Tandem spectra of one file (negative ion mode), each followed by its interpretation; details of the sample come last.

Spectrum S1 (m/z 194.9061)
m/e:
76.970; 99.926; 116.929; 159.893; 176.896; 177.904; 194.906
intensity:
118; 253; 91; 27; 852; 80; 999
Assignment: Likely inorganic or metal-containing ion. Observed at 16.9 min. Collision energy 77.

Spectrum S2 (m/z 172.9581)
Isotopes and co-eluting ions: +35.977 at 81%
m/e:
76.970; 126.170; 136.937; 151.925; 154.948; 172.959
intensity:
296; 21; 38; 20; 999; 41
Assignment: Ion formula probably C2H5O5S2-. Another ion of the same compound would help confirm this. Observed at 16.9 min. Collision energy 77.
Peak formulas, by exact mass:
  172.959: precursor
  154.948: C2H3O4S2- (H2O lost)
  76.970: CHO2S- (CH4O3S lost)

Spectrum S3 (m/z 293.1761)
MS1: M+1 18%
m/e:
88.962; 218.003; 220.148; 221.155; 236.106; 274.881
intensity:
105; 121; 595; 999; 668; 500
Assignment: Ion formula C17H25O4-; adduct and structure open. This scan alone may not settle the call. Observed at 16.9 min. Collision energy 77.
Chance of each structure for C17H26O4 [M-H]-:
  Embelin, CCCCCCCC=CCCc1c(O)c(O)cc(O)c1O (36%)
  not listed (64%)
Peak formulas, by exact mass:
  236.106: C13H16O4-•
  221.155: C14H21O2- (C3H4O2 lost)

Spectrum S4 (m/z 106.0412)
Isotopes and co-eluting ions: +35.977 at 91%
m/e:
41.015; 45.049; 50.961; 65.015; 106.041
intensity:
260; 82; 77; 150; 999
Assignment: Likely formula C5H5N3 ([M-H]-, ion C5H4N3-). Observed at 16.9 min. Collision energy 77.
Peak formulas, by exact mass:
  106.041: precursor
  65.015: C3HN2- (C2H3N lost)

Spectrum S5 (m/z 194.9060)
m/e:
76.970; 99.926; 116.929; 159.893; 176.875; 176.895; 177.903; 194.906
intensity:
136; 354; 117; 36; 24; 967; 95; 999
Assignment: Likely inorganic or metal-containing ion. Observed at 16.9 min. Collision energy 77.

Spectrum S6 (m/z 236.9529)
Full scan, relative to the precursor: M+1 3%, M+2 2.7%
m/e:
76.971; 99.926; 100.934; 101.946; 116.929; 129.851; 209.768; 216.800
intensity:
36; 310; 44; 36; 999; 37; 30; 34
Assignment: Likely inorganic or metal-containing ion. This scan alone may not settle the call. Observed at 16.9 min. Collision energy 77.

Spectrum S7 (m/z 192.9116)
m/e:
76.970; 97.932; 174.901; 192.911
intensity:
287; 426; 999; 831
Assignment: Likely inorganic or metal-containing ion. This scan alone may not settle the call. Observed at 16.9 min. Collision energy 77.

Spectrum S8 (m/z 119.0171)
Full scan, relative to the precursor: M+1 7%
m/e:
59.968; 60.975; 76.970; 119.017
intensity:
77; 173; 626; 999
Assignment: Ion formula probably C4H7O2S-. Likely class: Sulfonyls. Observed at 16.9 min. Collision energy 77.
Peak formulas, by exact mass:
  119.017: precursor
  76.970: CHO2S- (C3H6 lost)
  60.975: CHOS- (C3H6O lost)

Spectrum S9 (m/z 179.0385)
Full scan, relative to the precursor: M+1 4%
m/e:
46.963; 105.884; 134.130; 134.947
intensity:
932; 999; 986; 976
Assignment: Likely inorganic or metal-containing ion. Observed at 16.9 min. Collision energy 77.

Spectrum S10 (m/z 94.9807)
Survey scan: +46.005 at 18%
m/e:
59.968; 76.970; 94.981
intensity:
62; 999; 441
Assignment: Ion formula CH3O3S-; adduct and structure open. This scan alone may not settle the call. Observed at 16.9 min. Collision energy 77.
Chance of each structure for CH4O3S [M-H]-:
  Methanesulfonic acid, CS(=O)(=O)O (23%)
  C=S(=O)(O)O (3%)
  not listed (74%)
Peak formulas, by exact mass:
  94.981: precursor
  76.970: CHO2S- (H2O lost)

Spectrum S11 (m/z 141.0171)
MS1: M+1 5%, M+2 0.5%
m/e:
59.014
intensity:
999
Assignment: Ion formula probably C4H6NaO4-. Another ion of the same compound would help confirm this. Observed at 16.9 min. Collision energy 77.
Peak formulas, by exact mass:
  59.014: C2H3O2- (C2H3NaO2 lost)

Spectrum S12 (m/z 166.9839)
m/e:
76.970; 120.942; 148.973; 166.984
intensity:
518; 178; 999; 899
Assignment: Likely inorganic or metal-containing ion. Observed at 16.9 min. Collision energy 77.

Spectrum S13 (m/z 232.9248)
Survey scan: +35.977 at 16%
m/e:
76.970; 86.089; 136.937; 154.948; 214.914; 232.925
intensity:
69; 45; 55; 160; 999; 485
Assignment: Likely inorganic or metal-containing ion. Observed at 16.9 min. Collision energy 77.

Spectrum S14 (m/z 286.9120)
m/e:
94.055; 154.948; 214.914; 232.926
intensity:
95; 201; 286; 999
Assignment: Likely inorganic or metal-containing ion. This scan alone may not settle the call. Observed at 16.9 min. Collision energy 77.

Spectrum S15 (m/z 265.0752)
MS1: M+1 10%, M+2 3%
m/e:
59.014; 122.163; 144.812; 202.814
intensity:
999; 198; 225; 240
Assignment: Ion formula probably C10H17O6S-. This scan alone may not settle the call. Observed at 16.9 min. Collision energy 77.
Peak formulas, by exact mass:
  59.014: C2H3O2-

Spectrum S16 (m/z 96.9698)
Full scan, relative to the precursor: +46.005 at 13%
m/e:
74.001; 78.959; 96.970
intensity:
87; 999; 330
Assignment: Ion formula probably CH2ClO3-. This scan alone may not settle the call. Observed at 16.9 min. Collision energy 77.
Chance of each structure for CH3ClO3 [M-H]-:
  chloromethanetriol, OC(O)(O)Cl (21%)
  not listed (79%)
Peak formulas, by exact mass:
  96.970: precursor
  78.959: CClO2- (H2O lost)

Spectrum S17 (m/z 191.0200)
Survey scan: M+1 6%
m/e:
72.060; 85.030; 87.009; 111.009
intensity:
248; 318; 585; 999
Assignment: [M-H]- of C6H8O7; probably Citric acid, O=C(O)CC(O)(CC(=O)O)C(=O)O or a near isomer. Likely class: Carboxylic acids and derivatives. Observed at 16.9 min. Collision energy 77.
Chance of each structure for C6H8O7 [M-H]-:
  Citric acid, O=C(O)CC(O)(CC(=O)O)C(=O)O (45%)
  not listed (55%)
Peak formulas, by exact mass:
  111.009: C5H3O3- (CH4O4 lost)
  87.009: C3H3O3-
  85.030: C4H5O2-

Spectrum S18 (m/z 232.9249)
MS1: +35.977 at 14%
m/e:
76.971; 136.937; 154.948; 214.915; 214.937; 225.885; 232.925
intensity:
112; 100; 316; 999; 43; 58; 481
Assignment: Likely inorganic or metal-containing ion. Observed at 17.0 min. Collision energy 77.

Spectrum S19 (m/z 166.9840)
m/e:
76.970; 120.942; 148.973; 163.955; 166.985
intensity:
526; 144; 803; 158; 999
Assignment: Likely inorganic or metal-containing ion. Observed at 16.9 min. Collision energy 77.

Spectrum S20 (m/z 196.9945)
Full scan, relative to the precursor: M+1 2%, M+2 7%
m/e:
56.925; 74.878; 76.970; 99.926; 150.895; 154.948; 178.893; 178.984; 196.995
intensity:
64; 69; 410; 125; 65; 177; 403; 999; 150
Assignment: Likely inorganic or metal-containing ion. Observed at 17.0 min. Collision energy 77.

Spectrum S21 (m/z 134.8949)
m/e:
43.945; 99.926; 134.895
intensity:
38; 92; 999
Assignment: Likely inorganic or metal-containing ion. This scan alone may not settle the call. Observed at 16.9 min. Collision energy 77.

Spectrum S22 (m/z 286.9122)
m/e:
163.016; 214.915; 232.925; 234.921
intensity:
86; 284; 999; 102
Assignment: Likely inorganic or metal-containing ion. Observed at 17.0 min. Collision energy 77.

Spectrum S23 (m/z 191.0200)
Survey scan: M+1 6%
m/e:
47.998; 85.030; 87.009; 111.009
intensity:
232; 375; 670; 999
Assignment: [M-H]- of C6H8O7; probably Citric acid, O=C(O)CC(O)(CC(=O)O)C(=O)O or a near isomer. Likely class: Carboxylic acids and derivatives. Observed at 16.9 min. Collision energy 77.
Chance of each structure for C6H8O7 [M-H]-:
  Citric acid, O=C(O)CC(O)(CC(=O)O)C(=O)O (45%)
  not listed (55%)
Peak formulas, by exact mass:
  111.009: C5H3O3- (CH4O4 lost)
  87.009: C3H3O3-
  85.030: C4H5O2-

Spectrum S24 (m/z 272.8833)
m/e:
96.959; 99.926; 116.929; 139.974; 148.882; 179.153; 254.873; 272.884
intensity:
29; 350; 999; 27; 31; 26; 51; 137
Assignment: Likely inorganic or metal-containing ion. This scan alone may not settle the call. Observed at 16.9 min. Collision energy 77.

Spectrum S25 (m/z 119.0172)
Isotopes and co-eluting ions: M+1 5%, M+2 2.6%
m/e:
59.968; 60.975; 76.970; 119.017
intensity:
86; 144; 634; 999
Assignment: Ion formula probably C4H7O2S-. Likely class: Sulfonyls. Observed at 16.9 min. Collision energy 77.
Peak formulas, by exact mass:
  119.017: precursor
  76.970: CHO2S- (C3H6 lost)
  60.975: CHOS- (C3H6O lost)

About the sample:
Sample origin: Escherichia coli
Acquired on: Thermo Orbitrap Exploris 240
Strain: clinical isolate
Treatment: untreated growth control
Time: 0 h
Material: bacterial cell pellet
Project: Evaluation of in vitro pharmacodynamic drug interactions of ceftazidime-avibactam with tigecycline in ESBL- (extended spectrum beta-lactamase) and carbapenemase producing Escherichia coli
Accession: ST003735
